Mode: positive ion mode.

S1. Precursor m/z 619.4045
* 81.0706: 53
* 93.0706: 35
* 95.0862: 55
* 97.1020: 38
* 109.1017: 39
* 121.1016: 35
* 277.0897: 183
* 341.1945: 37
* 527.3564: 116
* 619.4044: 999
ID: Low-mass fragments fit 121.1016 C9H13+, 109.1017 C8H13+, 97.1020 C7H13+, 95.0862 C7H11+, 93.0706 C7H9+, 81.0706 C6H9+. Formula candidates: C36H59O6S+ (96% of fragment height). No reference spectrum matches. Eluted at 9.7 min.

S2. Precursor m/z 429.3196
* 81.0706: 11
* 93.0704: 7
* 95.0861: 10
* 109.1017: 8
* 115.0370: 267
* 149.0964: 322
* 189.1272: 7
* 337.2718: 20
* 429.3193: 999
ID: C22H46NaO6+; most likely C22H46O6 as [M+Na]+. No structure assigned. Eluted at 9.7 min.
Fragment ions: 115.0370 C3H8NaO3+; 149.0964 C10H13O+; 337.2718 C19H38NaO3+ loss of C3H8O3; 429.3193 precursor

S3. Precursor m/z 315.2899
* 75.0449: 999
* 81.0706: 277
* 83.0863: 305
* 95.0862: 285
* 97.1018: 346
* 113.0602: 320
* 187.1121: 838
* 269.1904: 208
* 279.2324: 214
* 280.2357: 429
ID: A weak lead: MG O-16:1, C19H38O3, [M+H]+. Eluted at 9.7 min.
Fragment ions: 75.0449 C3H7O2+; 81.0706 C6H9+; 83.0863 C6H11+; 95.0862 C7H11+; 97.1018 C7H13+; 113.0602 C6H9O2+

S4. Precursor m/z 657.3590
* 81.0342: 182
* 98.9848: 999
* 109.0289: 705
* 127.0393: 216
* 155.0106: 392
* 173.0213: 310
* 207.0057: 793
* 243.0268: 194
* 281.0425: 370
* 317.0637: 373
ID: Low-mass fragments fit 127.0393 C6H7O3+, 109.0289 C6H5O2+, 81.0342 C5H5O+. Formula candidates: C35H54NaO10+ (100% of fragment height). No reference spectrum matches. Eluted at 9.7 min.

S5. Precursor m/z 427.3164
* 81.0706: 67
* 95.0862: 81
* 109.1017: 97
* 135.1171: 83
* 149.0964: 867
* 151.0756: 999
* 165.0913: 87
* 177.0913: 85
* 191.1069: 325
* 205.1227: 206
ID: Low-mass fragments fit 135.1171 C10H15+, 109.1017 C8H13+, 95.0862 C7H11+, 81.0706 C6H9+. No formula scored well. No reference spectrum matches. Eluted at 9.7 min.

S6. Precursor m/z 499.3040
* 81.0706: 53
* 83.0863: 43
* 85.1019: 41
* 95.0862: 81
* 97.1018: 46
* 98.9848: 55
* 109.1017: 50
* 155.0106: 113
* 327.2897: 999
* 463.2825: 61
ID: A weak lead: LPG 17:0, C23H47O9P, [M+H]+. Eluted at 9.7 min.
Fragment ions: 81.0706 C6H9+; 83.0863 C6H11+; 85.1019 C6H13+; 95.0862 C7H11+; 97.1018 C7H13+; 98.9848 H4O4P+; 109.1017 C8H13+; 155.0106 C3H8O5P+; 327.2897 C20H39O3+; 463.2825 C23H44O7P+ loss of 2 H2O

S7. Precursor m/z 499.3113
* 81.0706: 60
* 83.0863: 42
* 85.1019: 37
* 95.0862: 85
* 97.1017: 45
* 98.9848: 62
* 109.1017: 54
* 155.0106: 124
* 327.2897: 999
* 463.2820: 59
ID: Low-mass fragments fit 109.1017 C8H13+, 95.0862 C7H11+, 81.0706 C6H9+. No formula scored well. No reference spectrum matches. Eluted at 9.7 min.

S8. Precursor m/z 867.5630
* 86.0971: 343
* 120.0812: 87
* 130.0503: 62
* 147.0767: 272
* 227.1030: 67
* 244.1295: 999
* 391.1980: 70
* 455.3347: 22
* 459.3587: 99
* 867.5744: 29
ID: Low-mass fragments fit 147.0767 C5H11N2O3+, 130.0503 C5H8NO3+, 120.0812 C8H10N+, 86.0971 C5H12N+. Often a marker: 86.0971 (leucine or isoleucine immonium); isomers are possible. No formula scored well. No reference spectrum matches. Eluted at 9.7 min.

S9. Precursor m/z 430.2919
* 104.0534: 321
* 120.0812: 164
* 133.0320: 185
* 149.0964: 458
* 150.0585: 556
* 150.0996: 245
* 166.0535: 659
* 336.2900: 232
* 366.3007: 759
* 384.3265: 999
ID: Low-mass fragments fit 120.0812 C8H10N+. Often a marker: 120.0812 (phenylalanine immonium); isomers are possible. No formula scored well. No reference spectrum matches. Eluted at 9.8 min.

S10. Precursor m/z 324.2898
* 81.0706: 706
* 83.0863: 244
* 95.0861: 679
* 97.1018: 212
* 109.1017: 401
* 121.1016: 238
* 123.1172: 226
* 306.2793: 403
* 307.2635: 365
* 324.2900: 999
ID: C20H38NO2+; most likely C20H37NO2 as [M+H]+. No structure assigned. Eluted at 9.8 min.
Fragment ions: 81.0706 C6H9+; 83.0863 C6H11+; 95.0861 C7H11+; 97.1018 C7H13+; 109.1017 C8H13+; 121.1016 C9H13+; 123.1172 C9H15+; 306.2793 C20H36NO+ loss of H2O; 307.2635 C20H35O2+ loss of NH3; 324.2900 precursor

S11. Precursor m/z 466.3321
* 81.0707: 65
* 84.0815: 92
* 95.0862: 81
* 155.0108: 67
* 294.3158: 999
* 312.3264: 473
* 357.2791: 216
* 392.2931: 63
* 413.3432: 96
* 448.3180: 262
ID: C23H49NO6P+; most likely C23H48NO6P as [M+H]+. No structure assigned. Likely class: Glycerophospholipids. Eluted at 9.8 min.
Fragment ions: 81.0707 C6H9+; 84.0815 C5H10N+; 95.0862 C7H11+; 155.0108 C3H8O5P+; 294.3158 C20H40N+; 312.3264 C20H42NO+; 392.2931 C20H43NO4P+ loss of C3H6O2; 448.3180 C23H47NO5P+ loss of H2O

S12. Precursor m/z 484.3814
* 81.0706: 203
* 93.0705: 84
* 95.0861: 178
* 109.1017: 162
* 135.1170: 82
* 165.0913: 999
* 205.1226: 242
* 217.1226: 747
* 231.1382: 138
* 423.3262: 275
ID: Best ion formula, uncertain: C31H50NO3+. Eluted at 9.8 min.
Fragment ions: 81.0706 C6H9+; 93.0705 C7H9+; 95.0861 C7H11+; 109.1017 C8H13+; 135.1170 C10H15+; 165.0913 C10H13O2+; 205.1226 C13H17O2+; 217.1226 C14H17O2+; 231.1382 C15H19O2+; 423.3262 C29H43O2+ loss of C2H7NO

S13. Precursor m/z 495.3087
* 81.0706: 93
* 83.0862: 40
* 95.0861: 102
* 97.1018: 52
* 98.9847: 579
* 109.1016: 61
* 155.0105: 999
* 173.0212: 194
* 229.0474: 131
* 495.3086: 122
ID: C24H48O8P+; most likely C24H47O8P as [M+H]+. No structure assigned. Likely class: Glycerophospholipids. Eluted at 9.8 min.
Fragment ions: 81.0706 C6H9+; 83.0862 C6H11+; 95.0861 C7H11+; 97.1018 C7H13+; 98.9847 H4O4P+; 109.1016 C8H13+; 155.0105 C3H8O5P+; 173.0212 C3H10O6P+; 229.0474 C6H14O7P+; 495.3086 precursor

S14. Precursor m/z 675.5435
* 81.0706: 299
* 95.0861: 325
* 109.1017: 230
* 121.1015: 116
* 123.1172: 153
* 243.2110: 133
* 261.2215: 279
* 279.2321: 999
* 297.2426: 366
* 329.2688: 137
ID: Low-mass fragments fit 123.1172 C9H15+, 121.1015 C9H13+, 109.1017 C8H13+, 95.0861 C7H11+, 81.0706 C6H9+. Formula candidates: C38H75O9+ (93% of fragment height); C37H76N2O6P+ (97% of fragment height). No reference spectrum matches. Eluted at 9.8 min.

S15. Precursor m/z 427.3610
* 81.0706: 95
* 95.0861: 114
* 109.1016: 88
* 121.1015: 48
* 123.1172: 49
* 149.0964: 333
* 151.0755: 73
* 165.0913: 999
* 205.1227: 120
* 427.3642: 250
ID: Formula candidates: C26H51O2S+ (93% of fragment height). Assuming C26H51O2S+: peaks explained: 149.0964 C10H13O+, 123.1172 C9H15+, 121.1015 C9H13+, 109.1016 C8H13+, 95.0861 C7H11+, 81.0706 C6H9+. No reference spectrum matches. Eluted at 9.8 min.

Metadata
Species: Mus musculus
Acquired on: Q Exactive
Study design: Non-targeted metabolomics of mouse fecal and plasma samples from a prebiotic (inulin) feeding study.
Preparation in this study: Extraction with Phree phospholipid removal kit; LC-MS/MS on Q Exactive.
Material: feces
Extract: Phree phospholipid removal kit
Treatment: inulin prebiotic
Title: Plasma and Fecal Samples
Accession: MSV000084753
